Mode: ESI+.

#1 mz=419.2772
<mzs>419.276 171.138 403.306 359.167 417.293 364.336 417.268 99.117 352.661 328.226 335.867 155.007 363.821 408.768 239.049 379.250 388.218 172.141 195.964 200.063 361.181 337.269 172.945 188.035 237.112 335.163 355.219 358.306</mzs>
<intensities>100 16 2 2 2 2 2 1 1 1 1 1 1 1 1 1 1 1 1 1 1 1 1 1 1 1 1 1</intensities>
<label>"C23H40NaO5+ (precursor)" "C10H19O2+" "" "" "" "" "" "C7H15+" "" "" "" "" "" "" "" "" "" "" "" "" "" "C19H38NaO3+ (C4H2O2 lost)" "" "" "C13H17O4+" "" "" ""</label>
Identity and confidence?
Tentative composition C23H40NaO5+. Another ion of the same compound would help confirm this. Observed at 448 s.

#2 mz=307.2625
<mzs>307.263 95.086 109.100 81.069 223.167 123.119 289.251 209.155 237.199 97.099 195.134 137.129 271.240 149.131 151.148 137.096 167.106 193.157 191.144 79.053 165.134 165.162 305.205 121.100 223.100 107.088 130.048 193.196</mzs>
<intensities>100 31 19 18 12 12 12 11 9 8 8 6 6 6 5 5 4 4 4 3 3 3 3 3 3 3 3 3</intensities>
<label>"C20H35O2+ (precursor)" "C7H11+" "C8H13+" "C6H9+" "C14H23O2+ (C6H12 lost)" "" "C20H33O+ (H2O lost)" "" "" "" "" "" "C20H31+ (2 H2O lost)" "C11H17+" "C11H19+" "C9H13O+" "C10H15O2+" "C13H21O+" "" "C6H7+" "" "C12H21+" "" "C9H13+" "" "" "" ""</label>
Identity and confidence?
Ion C20H35O2+, likely [M+H]+ of C20H34O2; structure open. Observed at 453 s.

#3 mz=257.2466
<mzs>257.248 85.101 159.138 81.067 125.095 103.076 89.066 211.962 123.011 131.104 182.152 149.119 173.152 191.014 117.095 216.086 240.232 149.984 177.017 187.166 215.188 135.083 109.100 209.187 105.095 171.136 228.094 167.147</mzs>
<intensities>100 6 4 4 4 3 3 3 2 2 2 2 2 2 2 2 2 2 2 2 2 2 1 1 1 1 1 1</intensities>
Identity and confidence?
The ion is C16H33O2+. Possibly formed in the source. Observed at 460 s.

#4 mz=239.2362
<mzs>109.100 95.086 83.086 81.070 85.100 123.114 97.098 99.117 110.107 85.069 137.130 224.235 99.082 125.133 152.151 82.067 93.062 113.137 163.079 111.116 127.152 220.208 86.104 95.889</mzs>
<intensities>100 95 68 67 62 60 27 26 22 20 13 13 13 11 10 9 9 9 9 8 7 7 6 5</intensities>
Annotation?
Small ions: 125.133 C9H17+, 111.116 C8H15+, 109.100 C8H13+, 99.117 C7H15+, 85.100 C6H13+, 83.086 C6H11+, 81.070 C6H9+. Formula: undetermined. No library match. Observed at 461 s.

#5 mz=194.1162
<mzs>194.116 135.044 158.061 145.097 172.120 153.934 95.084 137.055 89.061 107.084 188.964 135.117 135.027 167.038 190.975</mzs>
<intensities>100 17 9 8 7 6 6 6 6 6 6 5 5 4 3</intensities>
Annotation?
Tentative composition C11H16NO2+. This scan alone may not settle the call. Observed at 451 s.

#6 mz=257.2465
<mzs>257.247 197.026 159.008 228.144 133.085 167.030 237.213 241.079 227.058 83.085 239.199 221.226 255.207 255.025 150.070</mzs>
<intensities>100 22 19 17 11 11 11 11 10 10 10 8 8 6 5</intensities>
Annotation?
The ion is C16H33O2+. This scan alone may not settle the call. Observed at 457 s.

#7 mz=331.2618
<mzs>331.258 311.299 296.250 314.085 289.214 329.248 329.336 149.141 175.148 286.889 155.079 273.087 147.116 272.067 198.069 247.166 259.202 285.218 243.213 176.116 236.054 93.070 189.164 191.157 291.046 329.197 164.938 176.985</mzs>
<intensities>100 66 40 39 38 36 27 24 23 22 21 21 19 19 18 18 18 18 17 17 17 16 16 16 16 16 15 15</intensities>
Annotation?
Mass differences fit C3H6 to 289.214, C2H6O to 285.218. Small ions: 147.116 C11H15+, 93.070 C7H9+. Formula: undetermined. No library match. Observed at 457 s.

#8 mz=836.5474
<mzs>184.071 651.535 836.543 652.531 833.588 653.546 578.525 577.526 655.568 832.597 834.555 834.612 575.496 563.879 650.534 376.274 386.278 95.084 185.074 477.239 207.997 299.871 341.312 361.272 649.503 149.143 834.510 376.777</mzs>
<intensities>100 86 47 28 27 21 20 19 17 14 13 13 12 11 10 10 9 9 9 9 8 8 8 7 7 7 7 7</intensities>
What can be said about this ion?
The ion is C46H79NO10P+. This scan alone may not settle the call. Observed at 446 s.

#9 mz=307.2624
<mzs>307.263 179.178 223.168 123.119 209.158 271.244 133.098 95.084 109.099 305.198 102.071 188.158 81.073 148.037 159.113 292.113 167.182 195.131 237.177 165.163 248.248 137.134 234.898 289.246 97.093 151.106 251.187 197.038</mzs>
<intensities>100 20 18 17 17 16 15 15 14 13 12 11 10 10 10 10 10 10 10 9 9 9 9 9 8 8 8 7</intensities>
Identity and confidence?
The ion is C20H35O2+. Observed at 451 s.

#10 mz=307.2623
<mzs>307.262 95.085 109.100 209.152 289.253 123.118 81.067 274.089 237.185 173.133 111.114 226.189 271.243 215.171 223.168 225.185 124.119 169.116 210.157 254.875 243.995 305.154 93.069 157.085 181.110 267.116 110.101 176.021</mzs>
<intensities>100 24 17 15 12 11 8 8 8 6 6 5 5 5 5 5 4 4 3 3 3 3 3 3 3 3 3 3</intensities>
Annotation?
The ion is C20H35O2+. Observed at 452 s.

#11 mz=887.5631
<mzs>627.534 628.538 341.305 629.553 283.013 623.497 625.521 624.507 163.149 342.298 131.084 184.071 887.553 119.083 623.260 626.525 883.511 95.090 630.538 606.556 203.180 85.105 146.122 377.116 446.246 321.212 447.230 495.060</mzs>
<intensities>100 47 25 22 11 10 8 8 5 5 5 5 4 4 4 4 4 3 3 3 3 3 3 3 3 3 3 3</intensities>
<label>"C41H71O4+" "" "C21H41O3+" "" "C15H8O4P+" "" "" "" "" "" "C10H11+" "" "C47H84O13P+ (precursor)" "" "" "" "" "" "" "" "" "" "" "" "" "" "" ""</label>
Which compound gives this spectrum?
A weak lead: PI 38:4, C47H83O13P, [M+H]+. Observed at 448 s.

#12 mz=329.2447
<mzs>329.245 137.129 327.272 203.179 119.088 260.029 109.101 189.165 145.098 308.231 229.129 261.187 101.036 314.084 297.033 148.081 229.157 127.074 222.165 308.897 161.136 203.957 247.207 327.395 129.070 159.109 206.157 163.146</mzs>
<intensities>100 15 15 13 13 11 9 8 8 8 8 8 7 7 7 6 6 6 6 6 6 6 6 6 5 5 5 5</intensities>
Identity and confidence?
Tentative composition C20H34NaO2+. Observed at 452 s.

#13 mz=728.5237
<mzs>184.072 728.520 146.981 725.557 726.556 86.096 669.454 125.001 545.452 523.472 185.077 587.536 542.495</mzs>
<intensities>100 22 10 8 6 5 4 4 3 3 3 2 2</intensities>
<label>"C5H15NO4P+" "C40H75NO8P+ (precursor)" "" "" "" "C5H12N+" "" "" "" "" "" "" ""</label>
What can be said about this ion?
Ion C40H75NO8P+, likely [M+H]+ of C40H74NO8P; structure open. Likely class: Glycerophospholipids. Observed at 472 s.

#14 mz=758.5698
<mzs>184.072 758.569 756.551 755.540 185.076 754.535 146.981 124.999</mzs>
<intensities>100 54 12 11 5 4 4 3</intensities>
<label>"C5H15NO4P+" "C42H81NO8P+ (precursor)" "" "" "" "" "" ""</label>
Best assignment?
A weak lead: PC 34:2, C42H80NO8P, [M+H]+. Observed at 473 s.

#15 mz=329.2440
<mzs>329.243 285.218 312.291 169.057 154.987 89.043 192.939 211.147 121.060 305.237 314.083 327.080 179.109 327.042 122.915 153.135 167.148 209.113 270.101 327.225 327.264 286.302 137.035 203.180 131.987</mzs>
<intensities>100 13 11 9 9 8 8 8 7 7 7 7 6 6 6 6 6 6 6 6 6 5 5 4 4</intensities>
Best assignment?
Tentative composition C20H34NaO2+. This scan alone may not settle the call. Observed at 454 s.

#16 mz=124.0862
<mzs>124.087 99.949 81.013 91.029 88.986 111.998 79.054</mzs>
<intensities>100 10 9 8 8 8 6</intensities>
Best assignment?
Tentative composition C6H10N3+. This scan alone may not settle the call. Observed at 453 s.

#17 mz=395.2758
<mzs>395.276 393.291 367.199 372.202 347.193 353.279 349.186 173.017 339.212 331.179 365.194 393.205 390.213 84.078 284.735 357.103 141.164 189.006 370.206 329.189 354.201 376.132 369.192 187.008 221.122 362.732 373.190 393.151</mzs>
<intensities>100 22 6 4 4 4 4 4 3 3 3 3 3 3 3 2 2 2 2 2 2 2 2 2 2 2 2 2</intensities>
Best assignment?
Mass differences fit C4H8 to 339.212. Small ions: 141.164 C10H21+. Formula: undetermined. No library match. Observed at 477 s.

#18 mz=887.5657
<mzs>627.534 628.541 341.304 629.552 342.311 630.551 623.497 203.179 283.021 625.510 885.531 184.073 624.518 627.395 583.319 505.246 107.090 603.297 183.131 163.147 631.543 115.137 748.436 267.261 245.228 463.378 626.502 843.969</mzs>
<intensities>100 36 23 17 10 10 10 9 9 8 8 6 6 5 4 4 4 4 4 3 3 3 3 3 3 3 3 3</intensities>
<label>"C41H71O4+" "C41H72O4+•" "C21H41O3+" "C41H73O4+" "" "" "" "C15H23+" "" "" "" "" "" "" "C27H52O11P+" "" "" "" "" "" "" "" "" "" "" "" "" ""</label>
Which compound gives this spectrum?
Probably PI 38:4, C47H83O13P, as [M+H]+. Observed at 458 s.

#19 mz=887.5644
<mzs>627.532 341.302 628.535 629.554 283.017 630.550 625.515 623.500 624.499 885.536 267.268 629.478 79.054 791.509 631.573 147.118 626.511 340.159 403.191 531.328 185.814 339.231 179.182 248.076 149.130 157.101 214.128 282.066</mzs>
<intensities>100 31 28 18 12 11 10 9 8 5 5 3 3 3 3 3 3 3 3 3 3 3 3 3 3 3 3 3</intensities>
<label>"C41H71O4+" "C21H41O3+" "" "" "" "" "" "" "" "" "C18H35O+" "" "" "" "" "" "" "" "" "" "" "" "" "" "" "" "" ""</label>
Identity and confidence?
Ion C47H84O13P+, likely [M+H]+ of C47H83O13P; structure open. Likely class: Glycerophospholipids. Observed at 446 s.

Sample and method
Species: Mus musculus
MS platform: maXis
Health: autism spectrum disorder model
Title: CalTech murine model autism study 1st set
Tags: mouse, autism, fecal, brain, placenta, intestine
